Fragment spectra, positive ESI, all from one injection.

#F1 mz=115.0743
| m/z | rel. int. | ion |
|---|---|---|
| 90.9471 | 16 |  |
| 97.0208 | 6 |  |
| 97.0640 | 42 | C6H9O+ |
| 99.0385 | 6 |  |
| 105.0378 | 8 |  |
| 108.9557 | 3 |  |
| 115.0748 | 100 | precursor |
Annotation: Ion C6H11O2+, likely [M+H]+ of C6H10O2; structure open. A better scan would help confirm this. Retention time: 42 s.
Ranked candidates for C6H10O2 [M+H]+: Caprolactone, O=C1CCCCCO1: 28%; 5-Hexanolide, CC1CCCC(=O)O1: 4%; Hexane-2,5-dione, CC(=O)CCC(C)=O: 4%; Gamma-Caprolactone, CCC1CCC(=O)O1: 3%; none of these: 61%

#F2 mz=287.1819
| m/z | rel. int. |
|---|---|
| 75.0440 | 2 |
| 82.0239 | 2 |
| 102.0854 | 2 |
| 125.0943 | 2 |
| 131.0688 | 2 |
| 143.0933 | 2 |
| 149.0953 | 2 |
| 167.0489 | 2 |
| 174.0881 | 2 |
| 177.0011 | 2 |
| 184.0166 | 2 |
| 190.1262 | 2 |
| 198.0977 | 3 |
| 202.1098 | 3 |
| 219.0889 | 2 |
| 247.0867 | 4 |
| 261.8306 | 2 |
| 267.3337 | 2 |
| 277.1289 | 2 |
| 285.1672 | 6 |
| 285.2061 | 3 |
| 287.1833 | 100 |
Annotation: Tentative composition C13H28NaO5+. Another ion of the same compound would help confirm this. Retention time: 179 s.

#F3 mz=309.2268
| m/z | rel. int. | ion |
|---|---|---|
| 97.0653 | 4 | C6H9O+ |
| 99.0768 | 5 |  |
| 102.0921 | 11 |  |
| 115.0386 | 9 | C5H7O3+ |
| 115.0733 | 15 |  |
| 117.0901 | 100 | C6H13O2+ |
| 121.0636 | 6 | C8H9O+ |
| 135.1060 | 6 |  |
| 140.1438 | 5 |  |
| 143.0980 | 5 |  |
| 171.1228 | 6 |  |
| 175.1346 | 31 |  |
| 177.0560 | 7 |  |
| 225.9418 | 6 |  |
| 227.1024 | 5 |  |
| 234.0010 | 6 |  |
| 235.0611 | 5 |  |
| 243.1552 | 5 |  |
| 287.1807 | 12 |  |
| 291.9993 | 5 |  |
| 307.1142 | 5 |  |
| 309.2282 | 32 | precursor |
Annotation: Tentative composition C15H33O6+. Retention time: 183 s.
Ranked candidates for C15H32O6 [M+H]+: PPG (5), CC(O)COC(C)COC(C)COC(C)COC(C)CO: 43%; none of these: 57%

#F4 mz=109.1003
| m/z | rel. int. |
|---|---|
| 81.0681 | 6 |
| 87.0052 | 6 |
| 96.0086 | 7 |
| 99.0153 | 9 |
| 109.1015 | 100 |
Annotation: Tentative composition C8H13+. Another ion of the same compound would help confirm this. Retention time: 220 s.

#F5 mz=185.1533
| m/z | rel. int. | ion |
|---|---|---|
| 95.0835 | 8 |  |
| 107.0514 | 9 |  |
| 107.0852 | 31 | C8H11+ |
| 109.0998 | 100 | C8H13+ |
| 116.9432 | 19 |  |
| 123.1093 | 10 |  |
| 133.0989 | 8 |  |
| 139.1058 | 10 |  |
| 140.0031 | 14 |  |
| 146.1063 | 8 |  |
| 149.1339 | 23 |  |
| 151.1466 | 11 |  |
| 161.1040 | 11 |  |
| 163.0822 | 8 |  |
| 163.1161 | 32 |  |
| 164.1280 | 13 |  |
| 167.1420 | 75 | C11H19O+ |
| 177.0079 | 7 |  |
| 180.0203 | 9 |  |
| 185.1539 | 26 | precursor |
Annotation: Tentative composition C11H21O2+. This spectrum alone may not be enough to confirm it. Retention time: 231 s.

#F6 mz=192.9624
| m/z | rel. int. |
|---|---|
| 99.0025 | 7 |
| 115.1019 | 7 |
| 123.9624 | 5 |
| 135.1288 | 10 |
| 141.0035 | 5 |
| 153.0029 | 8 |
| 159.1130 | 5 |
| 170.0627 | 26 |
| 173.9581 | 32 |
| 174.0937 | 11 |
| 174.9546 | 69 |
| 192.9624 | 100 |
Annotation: Reads as inorganic or metal-containing ion. A better scan would help confirm this. Retention time: 237 s.

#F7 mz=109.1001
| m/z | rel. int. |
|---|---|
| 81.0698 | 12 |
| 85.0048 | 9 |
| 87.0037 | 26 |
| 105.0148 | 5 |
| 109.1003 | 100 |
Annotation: Ion formula C8H13+; adduct and structure open. A better scan would help confirm this. Retention time: 258 s.

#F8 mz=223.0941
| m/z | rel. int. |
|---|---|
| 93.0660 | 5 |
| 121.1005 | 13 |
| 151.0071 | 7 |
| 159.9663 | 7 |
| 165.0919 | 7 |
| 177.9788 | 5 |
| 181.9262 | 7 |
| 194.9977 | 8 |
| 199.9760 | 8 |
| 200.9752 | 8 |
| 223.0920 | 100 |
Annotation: Tentative composition C10H16NaO4+. Another ion of the same compound would help confirm this. Retention time: 270 s.

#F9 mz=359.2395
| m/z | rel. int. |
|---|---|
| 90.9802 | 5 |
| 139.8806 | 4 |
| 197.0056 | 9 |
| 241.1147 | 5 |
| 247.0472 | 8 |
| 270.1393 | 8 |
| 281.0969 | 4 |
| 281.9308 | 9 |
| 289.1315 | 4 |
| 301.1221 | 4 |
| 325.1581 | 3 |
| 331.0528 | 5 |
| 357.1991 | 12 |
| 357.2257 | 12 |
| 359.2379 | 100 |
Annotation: Tentative composition C17H36NaO6+. Another ion of the same compound would help confirm this. Retention time: 273 s.

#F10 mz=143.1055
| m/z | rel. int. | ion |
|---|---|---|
| 97.1014 | 100 | C7H13+ |
| 98.1010 | 6 |  |
| 99.0062 | 6 |  |
| 109.0446 | 7 |  |
| 112.9563 | 5 |  |
| 125.0982 | 27 |  |
| 127.0398 | 7 |  |
| 134.0147 | 14 |  |
| 143.1072 | 10 | precursor |
Annotation: Ion C8H15O2+, likely [M+H]+ of C8H14O2; structure open. A better scan would help confirm this. Retention time: 302 s.
Ranked candidates for C8H14O2 [M+H]+: CCCC1CCCC(=O)O1: 23%; 3-propyloxan-2-one, CCCC1CCCOC1=O: 4%; 3-ethyl-2-methylpent-4-enoic acid, C=CC(CC)C(C)C(=O)O: 4%; none of these: 69%

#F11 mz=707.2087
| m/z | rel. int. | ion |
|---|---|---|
| 132.9935 | 12 |  |
| 161.0014 | 7 |  |
| 215.1197 | 9 |  |
| 251.0921 | 6 | C13H15O5+ |
| 267.0932 | 12 |  |
| 275.2044 | 11 |  |
| 313.2054 | 6 |  |
| 335.0529 | 27 |  |
| 350.0735 | 8 |  |
| 364.9409 | 6 |  |
| 365.1018 | 100 |  |
| 365.1486 | 10 | C24H22NaO2+ |
| 366.1012 | 29 |  |
| 368.1534 | 9 |  |
| 386.1087 | 8 |  |
| 449.0031 | 7 |  |
| 455.9682 | 8 |  |
| 502.1806 | 10 |  |
| 571.2300 | 7 |  |
| 605.2999 | 6 |  |
| 623.4025 | 11 |  |
| 682.2257 | 7 |  |
Annotation: Tentatively 7,3',4',5'-tetramethoxyflavone, COc1ccc2c(=O)cc(-c3cc(OC)c(OC)c(OC)c3)oc2c1 or a related isomer (C19H18O6, [2M+Na]+). Likely class: Flavonoids. Another ion of the same compound would help confirm this. Retention time: 318 s.

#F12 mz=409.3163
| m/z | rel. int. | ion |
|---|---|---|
| 117.0903 | 100 | C6H13O2+ |
| 149.0586 | 8 | C9H9O2+ |
| 175.1313 | 62 | C9H19O3+ |
| 177.1415 | 11 |  |
| 208.9290 | 14 |  |
| 260.9937 | 8 |  |
| 273.1656 | 13 |  |
| 284.1847 | 18 |  |
| 315.1500 | 14 |  |
| 316.9496 | 11 |  |
| 324.9348 | 10 |  |
| 325.1337 | 9 |  |
| 345.8220 | 9 |  |
| 366.6803 | 9 |  |
| 407.2410 | 9 |  |
| 409.3166 | 12 | precursor |
Annotation: Tentative composition C21H45O7+. Retention time: 356 s.
Ranked candidates for C21H44O7 [M+H]+: CC(O)COC(C)COC(C)COC(C)COC(C)COC(C)COC(C)C (in silico): 9%; COCCOC(C)COC(C)COC(C)COC(C)COC(C)COC(C)C: 5%; none of these: 86%

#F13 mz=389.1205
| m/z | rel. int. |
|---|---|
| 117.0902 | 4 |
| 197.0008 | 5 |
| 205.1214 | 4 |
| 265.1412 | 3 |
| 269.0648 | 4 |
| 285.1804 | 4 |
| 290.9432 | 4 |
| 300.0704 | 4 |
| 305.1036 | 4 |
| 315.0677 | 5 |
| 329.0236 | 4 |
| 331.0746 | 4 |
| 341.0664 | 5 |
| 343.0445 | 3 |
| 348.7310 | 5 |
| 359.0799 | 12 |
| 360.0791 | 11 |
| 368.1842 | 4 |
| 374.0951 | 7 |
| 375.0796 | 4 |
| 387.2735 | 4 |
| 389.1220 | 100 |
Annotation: Ion formula C20H21O8+; adduct and structure open. A better scan would help confirm this. Retention time: 358 s.

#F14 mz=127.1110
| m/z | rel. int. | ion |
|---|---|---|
| 84.9550 | 6 |  |
| 85.0633 | 17 | C5H9O+ |
| 95.0845 | 58 | C7H11+ |
| 96.0897 | 5 |  |
| 97.1025 | 8 |  |
| 108.0430 | 7 |  |
| 109.1076 | 5 |  |
| 111.0765 | 12 |  |
| 127.1103 | 100 | precursor |
Annotation: Ion formula C8H15O+; adduct and structure open. A better scan would help confirm this. Retention time: 370 s.

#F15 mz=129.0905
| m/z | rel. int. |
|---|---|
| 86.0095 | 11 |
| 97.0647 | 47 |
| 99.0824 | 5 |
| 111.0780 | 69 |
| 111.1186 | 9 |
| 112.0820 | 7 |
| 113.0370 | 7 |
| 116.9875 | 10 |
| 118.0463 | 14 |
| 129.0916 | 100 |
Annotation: Ion formula C7H13O2+; adduct and structure open. A better scan would help confirm this. Retention time: 371 s.

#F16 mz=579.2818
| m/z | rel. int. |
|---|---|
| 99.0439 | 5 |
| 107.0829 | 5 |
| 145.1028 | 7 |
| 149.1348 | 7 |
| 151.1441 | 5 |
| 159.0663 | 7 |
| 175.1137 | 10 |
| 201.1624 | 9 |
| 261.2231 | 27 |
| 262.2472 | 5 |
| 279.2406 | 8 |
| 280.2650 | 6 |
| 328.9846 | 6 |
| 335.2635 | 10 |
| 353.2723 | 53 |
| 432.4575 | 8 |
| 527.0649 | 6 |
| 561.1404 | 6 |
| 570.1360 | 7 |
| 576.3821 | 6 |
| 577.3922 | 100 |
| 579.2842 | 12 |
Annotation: Tentative composition C27H47O11S+. A better scan would help confirm this. Retention time: 381 s.

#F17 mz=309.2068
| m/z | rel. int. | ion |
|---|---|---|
| 95.0854 | 5 | C7H11+ |
| 111.0560 | 6 |  |
| 113.9806 | 5 |  |
| 122.1054 | 7 |  |
| 124.9660 | 8 |  |
| 131.0836 | 7 |  |
| 151.1126 | 6 | C10H15O+ |
| 153.0353 | 7 |  |
| 156.0968 | 6 |  |
| 162.1386 | 10 |  |
| 165.0908 | 6 | C10H13O2+ |
| 175.1154 | 5 |  |
| 189.1113 | 5 | C9H17O4+ |
| 190.1188 | 6 |  |
| 203.1413 | 8 | C14H19O+ |
| 221.1521 | 8 | C14H21O2+ |
| 223.1323 | 13 | C13H19O3+ |
| 227.0278 | 7 |  |
| 255.1756 | 7 | C18H23O+ |
| 273.1846 | 10 | C18H25O2+ |
| 291.1929 | 100 | C18H27O3+ |
| 292.2088 | 11 |  |
Annotation: Ion C18H29O4+, likely [M+H]+ of C18H28O4; structure open. Retention time: 387 s.

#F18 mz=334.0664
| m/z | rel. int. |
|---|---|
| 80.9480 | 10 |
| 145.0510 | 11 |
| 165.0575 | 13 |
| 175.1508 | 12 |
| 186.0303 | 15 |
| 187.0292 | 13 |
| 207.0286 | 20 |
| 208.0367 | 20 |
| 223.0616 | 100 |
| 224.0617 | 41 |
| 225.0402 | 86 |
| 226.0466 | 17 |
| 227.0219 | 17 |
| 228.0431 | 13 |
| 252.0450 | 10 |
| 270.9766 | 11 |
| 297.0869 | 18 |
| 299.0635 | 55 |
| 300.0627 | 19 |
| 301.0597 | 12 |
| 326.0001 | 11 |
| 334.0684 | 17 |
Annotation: Reads as siloxane background ion. A better scan would help confirm this. Retention time: 397 s.

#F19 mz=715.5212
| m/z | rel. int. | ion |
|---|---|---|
| 87.0515 | 8 |  |
| 97.0621 | 8 |  |
| 117.0904 | 100 | C6H13O2+ |
| 175.1317 | 79 | C9H19O3+ |
| 177.1322 | 8 |  |
| 233.1723 | 41 | C12H25O4+ |
| 234.1806 | 8 |  |
| 251.1928 | 11 |  |
| 252.0312 | 7 |  |
| 291.2191 | 14 |  |
| 296.9964 | 7 |  |
| 309.2278 | 9 | C15H33O6+ |
| 344.6503 | 9 |  |
| 349.2541 | 13 | C25H33O+ |
| 437.4315 | 8 |  |
| 462.4758 | 7 |  |
| 517.2228 | 7 |  |
| 625.4206 | 7 |  |
| 630.8993 | 8 |  |
| 635.9951 | 8 |  |
| 644.7305 | 7 |  |
| 701.2474 | 8 |  |
Annotation: Tentatively PPG (12), CC(O)COC(C)COC(C)COC(C)COC(C)COC(C)COC(C)COC(C)COC(C)COC(C)COC(C)COC(C)CO (C36H74O13, [M+H]+). Retention time: 407 s.
Ranked candidates for C36H74O13 [M+H]+: PPG (12), CC(O)COC(C)COC(C)COC(C)COC(C)COC(C)COC(C)COC(C)COC(C)COC(C)COC(C)COC(C)CO: 60%; none of these: 40%

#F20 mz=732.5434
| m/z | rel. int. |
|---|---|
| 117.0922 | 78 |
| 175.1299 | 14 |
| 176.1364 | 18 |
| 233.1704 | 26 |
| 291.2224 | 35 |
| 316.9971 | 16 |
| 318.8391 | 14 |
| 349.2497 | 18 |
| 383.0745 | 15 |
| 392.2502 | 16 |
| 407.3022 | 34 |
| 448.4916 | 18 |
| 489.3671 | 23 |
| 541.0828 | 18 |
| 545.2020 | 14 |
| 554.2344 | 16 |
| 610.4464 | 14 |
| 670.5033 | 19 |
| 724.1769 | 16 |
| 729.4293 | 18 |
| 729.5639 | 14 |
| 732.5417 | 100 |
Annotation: Tentative composition C36H78NO13+. Another ion of the same compound would help confirm this. Retention time: 407 s.

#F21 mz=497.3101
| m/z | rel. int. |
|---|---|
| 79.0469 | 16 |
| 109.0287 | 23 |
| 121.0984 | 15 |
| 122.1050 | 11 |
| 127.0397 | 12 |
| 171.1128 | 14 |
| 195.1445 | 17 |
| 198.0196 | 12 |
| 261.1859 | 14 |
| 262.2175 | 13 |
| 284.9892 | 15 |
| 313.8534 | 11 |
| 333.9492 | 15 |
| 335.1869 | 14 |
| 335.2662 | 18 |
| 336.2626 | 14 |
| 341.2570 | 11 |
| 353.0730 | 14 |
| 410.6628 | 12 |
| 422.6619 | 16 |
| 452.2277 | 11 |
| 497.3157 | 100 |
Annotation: Unknown. Retention time: 412 s.

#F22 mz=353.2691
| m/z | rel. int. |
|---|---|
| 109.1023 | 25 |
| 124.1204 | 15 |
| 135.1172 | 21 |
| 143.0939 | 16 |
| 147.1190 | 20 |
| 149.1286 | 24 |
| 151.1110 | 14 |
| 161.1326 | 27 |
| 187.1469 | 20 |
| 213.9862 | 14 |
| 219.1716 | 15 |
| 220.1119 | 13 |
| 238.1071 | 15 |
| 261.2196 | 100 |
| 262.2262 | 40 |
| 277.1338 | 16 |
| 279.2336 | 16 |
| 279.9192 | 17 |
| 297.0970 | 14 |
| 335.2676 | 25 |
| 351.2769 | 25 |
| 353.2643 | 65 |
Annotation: Tentative composition C21H37O4+. Retention time: 413 s.

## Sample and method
Source: Citrus sinensis
MS platform: maXis 4G
Preparation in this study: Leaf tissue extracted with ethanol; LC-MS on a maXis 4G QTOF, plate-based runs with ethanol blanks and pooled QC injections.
Strain: Valencia orange
Extract: ethanol
Material: leaf
Project: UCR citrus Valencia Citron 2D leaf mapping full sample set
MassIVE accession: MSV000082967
